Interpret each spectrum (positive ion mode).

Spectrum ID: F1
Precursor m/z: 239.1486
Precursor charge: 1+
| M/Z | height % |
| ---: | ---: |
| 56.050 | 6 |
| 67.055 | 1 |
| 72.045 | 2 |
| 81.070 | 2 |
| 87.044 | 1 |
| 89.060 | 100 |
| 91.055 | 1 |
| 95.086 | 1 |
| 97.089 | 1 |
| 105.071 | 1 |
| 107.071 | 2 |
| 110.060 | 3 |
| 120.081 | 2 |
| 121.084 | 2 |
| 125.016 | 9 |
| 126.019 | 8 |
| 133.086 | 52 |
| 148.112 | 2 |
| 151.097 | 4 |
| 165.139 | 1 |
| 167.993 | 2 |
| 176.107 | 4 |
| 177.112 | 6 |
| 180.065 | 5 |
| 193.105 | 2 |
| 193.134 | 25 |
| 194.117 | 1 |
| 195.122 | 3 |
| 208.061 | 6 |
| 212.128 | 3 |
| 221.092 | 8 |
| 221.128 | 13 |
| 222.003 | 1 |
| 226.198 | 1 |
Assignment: [M+H]+ of C10H22O6; a weak lead is pentaethylene glycol, OCCOCCOCCOCCOCCO or something close to it. (p = 0.59). Elutes at 3.3 min.
Peak assignments: 89.060 = C4H9O2+; 133.086 = C6H13O3+; 151.097 = C6H15O4+ loss of C4H8O2; 177.112 = C8H17O4+ loss of C2H6O2
Chance of each structure for C10H22O6 [M+H]+: pentaethylene glycol, OCCOCCOCCOCCOCCO (0.47); none of these (0.53)

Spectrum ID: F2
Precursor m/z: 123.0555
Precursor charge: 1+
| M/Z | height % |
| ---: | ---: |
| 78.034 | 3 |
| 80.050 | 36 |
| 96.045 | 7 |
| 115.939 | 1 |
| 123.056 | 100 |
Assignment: [M+H]+ of C6H6N2O; probably Nicotinamide, NC(=O)c1cccnc1 or a near isomer. (p = 0.72). Elutes at 5.4 min.
Peak assignments: 78.034 = C5H4N+ loss of CH3NO; 80.050 = C5H6N+ loss of HNCO; 96.045 = C5H6NO+ loss of HCN; 123.056 = precursor
Chance of each structure for C6H6N2O [M+H]+: Nicotinamide, NC(=O)c1cccnc1 (0.45); none of these (0.55)

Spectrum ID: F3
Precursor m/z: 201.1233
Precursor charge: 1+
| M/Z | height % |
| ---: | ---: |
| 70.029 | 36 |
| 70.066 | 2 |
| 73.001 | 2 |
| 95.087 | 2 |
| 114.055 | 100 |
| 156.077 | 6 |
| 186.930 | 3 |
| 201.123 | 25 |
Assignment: Likely dimorpholin-4-ylmethanone, O=C(N1CCOCC1)N1CCOCC1 (C9H16N2O3, [M+H]+). (p = 0.72). Elutes at 3.2 min.
Peak assignments: 70.029 = C3H4NO+; 114.055 = C5H8NO2+ loss of C4H9NO; 201.123 = precursor
Chance of each structure for C9H16N2O3 [M+H]+: dimorpholin-4-ylmethanone, O=C(N1CCOCC1)N1CCOCC1 (0.72); none of these (0.28)

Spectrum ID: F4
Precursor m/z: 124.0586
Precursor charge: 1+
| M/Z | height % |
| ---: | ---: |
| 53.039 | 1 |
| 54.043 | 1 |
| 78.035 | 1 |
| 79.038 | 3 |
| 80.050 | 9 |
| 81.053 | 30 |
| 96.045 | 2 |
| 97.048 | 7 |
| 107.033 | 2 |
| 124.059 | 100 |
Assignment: Composition C6H7N2O+; not identified further. The selected precursor is its M+1 isotope peak. Elutes at 4.2 min.

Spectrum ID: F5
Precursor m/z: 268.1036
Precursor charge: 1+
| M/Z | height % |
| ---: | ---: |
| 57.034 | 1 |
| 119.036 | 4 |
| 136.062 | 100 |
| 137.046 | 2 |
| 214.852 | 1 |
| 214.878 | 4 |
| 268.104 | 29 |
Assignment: Likely Adenosine, Nc1ncnc2c1ncn2C1OC(CO)C(O)C1O (C10H13N5O4, [M+H]+). Likely class: Purine nucleosides. (p = 0.84). Elutes at 5.4 min.
Peak assignments: 136.062 = C5H6N5+ protonated adenine; 268.104 = precursor
Chance of each structure for C10H13N5O4 [M+H]+: Adenosine, Nc1ncnc2c1ncn2C1OC(CO)C(O)C1O (0.84); none of these (0.16)

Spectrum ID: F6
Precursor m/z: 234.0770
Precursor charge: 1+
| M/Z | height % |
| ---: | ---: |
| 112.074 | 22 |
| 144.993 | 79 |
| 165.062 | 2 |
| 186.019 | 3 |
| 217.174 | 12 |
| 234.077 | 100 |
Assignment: Best ion formula, uncertain: C7H17NNaO4S+. (p = 0.72). Elutes at 3.4 min.
Peak assignments: 112.074 = C4H11NNaO+; 144.993 = C3H6NaO3S+ loss of C4H11NO; 234.077 = precursor
Chance of each structure for C7H17NO4S [M+Na]+: C[N+](C)(CCO)CCCS(=O)(=O)[O-] (0.12); none of these (0.88)

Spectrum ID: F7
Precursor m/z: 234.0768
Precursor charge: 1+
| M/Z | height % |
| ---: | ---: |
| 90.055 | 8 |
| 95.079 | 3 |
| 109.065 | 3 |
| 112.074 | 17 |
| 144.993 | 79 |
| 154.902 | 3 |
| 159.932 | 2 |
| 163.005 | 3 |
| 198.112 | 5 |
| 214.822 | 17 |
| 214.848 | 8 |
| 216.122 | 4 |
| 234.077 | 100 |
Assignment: Best ion formula, uncertain: C7H17NNaO4S+. (p = 0.58). Elutes at 4.8 min.
Peak assignments: 90.055 = C3H8NO2+; 112.074 = C4H11NNaO+; 144.993 = C3H6NaO3S+ loss of C4H11NO; 234.077 = precursor

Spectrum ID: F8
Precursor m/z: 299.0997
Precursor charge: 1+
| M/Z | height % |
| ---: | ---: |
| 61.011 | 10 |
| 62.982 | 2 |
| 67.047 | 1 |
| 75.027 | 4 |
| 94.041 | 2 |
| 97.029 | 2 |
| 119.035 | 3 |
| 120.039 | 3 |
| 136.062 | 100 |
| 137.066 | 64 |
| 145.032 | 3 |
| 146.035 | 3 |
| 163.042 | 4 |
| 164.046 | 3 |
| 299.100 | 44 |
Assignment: Likely 5'-methylthioadenosine, CSCC1OC(n2cnc3c(N)ncnc32)C(O)C1O (C11H15N5O3S, [M+H]+). Likely class: 5'-deoxyribonucleosides. The selected precursor is its M+1 isotope peak. (p = 0.86). Elutes at 4.1 min.

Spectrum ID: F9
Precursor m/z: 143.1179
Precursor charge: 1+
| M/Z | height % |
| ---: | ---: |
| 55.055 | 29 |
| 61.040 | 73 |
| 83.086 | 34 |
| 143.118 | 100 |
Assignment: Ion C7H15N2O+, likely [M+H]+ of C7H14N2O; structure open. (p = 0.89). Elutes at 3.4 min.
Peak assignments: 55.055 = C4H7+ loss of C3H8N2O; 83.086 = C6H11+ loss of CH4N2O; 143.118 = precursor
Chance of each structure for C7H14N2O [M+H]+: cyclohexylurea, NC(=O)NC1CCCCC1 (0.23); N-cyclohexyl-N-methylnitrous amide, CN(N=O)C1CCCCC1 (0.05); N-(cyclohexylamino)formamide, O=CNNC1CCCCC1 (0.03); none of these (0.69)

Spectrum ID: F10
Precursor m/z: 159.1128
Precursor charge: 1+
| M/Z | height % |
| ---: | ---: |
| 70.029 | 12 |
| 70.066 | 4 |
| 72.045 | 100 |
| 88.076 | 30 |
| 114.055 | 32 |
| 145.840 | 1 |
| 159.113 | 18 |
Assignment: Tentatively N,N-dimethylmorpholine-4-carboxamide, CN(C)C(=O)N1CCOCC1 (C7H14N2O2, [M+H]+). Likely class: Oxazinanes. (p = 0.61). Elutes at 3.2 min.
Peak assignments: 70.029 = C3H4NO+ loss of C4H11NO; 72.045 = C3H6NO+ loss of C4H9NO; 88.076 = C4H10NO+ loss of C3H5NO; 114.055 = C5H8NO2+ loss of C2H7N; 159.113 = precursor
Chance of each structure for C7H14N2O2 [M+H]+: N,N-dimethylmorpholine-4-carboxamide, CN(C)C(=O)N1CCOCC1 (0.61); none of these (0.39)

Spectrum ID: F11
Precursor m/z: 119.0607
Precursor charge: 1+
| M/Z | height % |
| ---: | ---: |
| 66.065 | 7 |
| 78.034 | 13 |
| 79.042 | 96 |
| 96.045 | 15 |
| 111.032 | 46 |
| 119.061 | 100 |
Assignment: By mass alone: 78.034 C5H4N+. Formula: undetermined. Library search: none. Elutes at 4.5 min.

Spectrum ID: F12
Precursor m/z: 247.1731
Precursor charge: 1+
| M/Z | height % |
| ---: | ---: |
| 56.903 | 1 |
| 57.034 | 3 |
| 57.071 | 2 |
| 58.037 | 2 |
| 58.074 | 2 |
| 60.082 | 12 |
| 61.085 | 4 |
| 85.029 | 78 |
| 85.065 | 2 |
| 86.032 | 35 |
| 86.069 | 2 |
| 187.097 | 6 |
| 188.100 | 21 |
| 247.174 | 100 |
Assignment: Mass differences fit C3H9N to 188.100. By mass alone: 60.082 C3H10N+. Formula: undetermined. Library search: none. Elutes at 4.9 min.

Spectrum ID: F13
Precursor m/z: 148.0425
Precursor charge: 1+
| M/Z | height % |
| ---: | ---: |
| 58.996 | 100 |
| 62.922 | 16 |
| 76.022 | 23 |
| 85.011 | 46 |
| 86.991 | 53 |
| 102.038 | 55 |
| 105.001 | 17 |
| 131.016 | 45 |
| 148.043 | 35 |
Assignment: Tentatively 2-methyl-1,3-thiazolidine-4-carboxylic acid, CC1NC(C(=O)O)CS1 (C5H9NO2S, [M+H]+). (p = 0.70). Elutes at 4.4 min.
Peak assignments: 58.996 = C2H3S+ loss of C3H7NO2; 76.022 = C2H6NS+ loss of C3H4O2; 85.011 = C4H5S+ loss of CH5NO2; 86.991 = C3H3OS+ loss of C2H7NO; 102.038 = C4H8NS+ loss of CH2O2; 105.001 = C3H5O2S+ loss of C2H5N; 131.016 = C5H7O2S+ loss of NH3; 148.043 = precursor
Chance of each structure for C5H9NO2S [M+H]+: 2-methyl-1,3-thiazolidine-4-carboxylic acid, CC1NC(C(=O)O)CS1 (0.70); none of these (0.30)

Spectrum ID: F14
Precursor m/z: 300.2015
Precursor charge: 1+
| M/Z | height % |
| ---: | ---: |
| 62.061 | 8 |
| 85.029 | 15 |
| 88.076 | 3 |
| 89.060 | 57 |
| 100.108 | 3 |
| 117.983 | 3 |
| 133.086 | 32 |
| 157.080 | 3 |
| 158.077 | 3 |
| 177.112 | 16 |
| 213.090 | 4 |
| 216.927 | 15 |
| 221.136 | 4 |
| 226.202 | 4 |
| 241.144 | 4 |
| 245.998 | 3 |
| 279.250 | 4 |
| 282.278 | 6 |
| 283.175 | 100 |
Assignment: [M+NH4]+ of C12H26O7; a weak lead is Hexaethylene glycol, OCCOCCOCCOCCOCCOCCO or something close to it. (p = 0.58). Elutes at 3.3 min.
Peak assignments: 85.029 = C4H5O2+; 89.060 = C4H9O2+; 133.086 = C6H13O3+; 283.175 = C12H27O7+ loss of NH3
Chance of each structure for C12H26O7 [M+NH4]+: Hexaethylene glycol, OCCOCCOCCOCCOCCOCCO (0.34); none of these (0.66)

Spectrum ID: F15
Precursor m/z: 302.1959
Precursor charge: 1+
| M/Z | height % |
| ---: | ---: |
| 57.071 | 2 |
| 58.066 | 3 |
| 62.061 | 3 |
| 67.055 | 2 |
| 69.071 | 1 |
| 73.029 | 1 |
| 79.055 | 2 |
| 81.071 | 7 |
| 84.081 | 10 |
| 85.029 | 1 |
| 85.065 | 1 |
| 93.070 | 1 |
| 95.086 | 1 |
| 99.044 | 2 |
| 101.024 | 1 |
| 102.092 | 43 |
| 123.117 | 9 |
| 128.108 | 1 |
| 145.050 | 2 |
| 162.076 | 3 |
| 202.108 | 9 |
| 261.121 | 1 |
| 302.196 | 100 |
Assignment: [M+H]+ of C15H27NO5; a weak lead is CC1(C)CC(OC(=O)CCC(=O)O)CC(C)(C)N1CCO or something close to it. (p = 0.50). Elutes at 3.3 min.
Peak assignments: 57.071 = C4H9+; 58.066 = C3H8N+; 62.061 = C2H8NO+; 67.055 = C5H7+; 79.055 = C6H7+; 81.071 = C6H9+; 84.081 = C5H10N+; 99.044 = C5H7O2+; 102.092 = C5H12NO+; 123.117 = C9H15+; 145.050 = C6H9O4+; 162.076 = C6H12NO4+; 202.108 = C9H16NO4+; 302.196 = precursor
Chance of each structure for C15H27NO5 [M+H]+: CC1(C)CC(O)CC(C)(C)N1CCOC(=O)CCC(=O)O (0.30); CC1(C)CC(OC(=O)CCC(=O)O)CC(C)(C)N1CCO (0.30); none of these (0.40)

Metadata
Source: Mus musculus
MS platform: Thermo Q Exactive HF hybrid Orbitrap
Preparation in this study: Retinas (six pooled per replicate) bead-homogenized, extracted with 80% methanol, dried, reconstituted in water; HILIC (SeQuant ZIC-pHILIC) LC-MS/MS on Q Exactive HF Orbitrap.
Study design: Neonatal mice were made hyperglycemic with streptozotocin to model phase I retinopathy of prematurity, and retinas at postnatal day 10 were compared with vehicle-injected controls. The study asks how hyperglycemia changes retinal amino acid and metabolite profiles.
Time: postnatal day 10
Extract: 80% methanol
Strain: C57BL/6J
Method: HILIC; SeQuant ZIC-pHILIC (150 x 2.1mm, 5um)
Treatment: vehicle (PBS)
Material: Retina
Health: normal control
Dataset: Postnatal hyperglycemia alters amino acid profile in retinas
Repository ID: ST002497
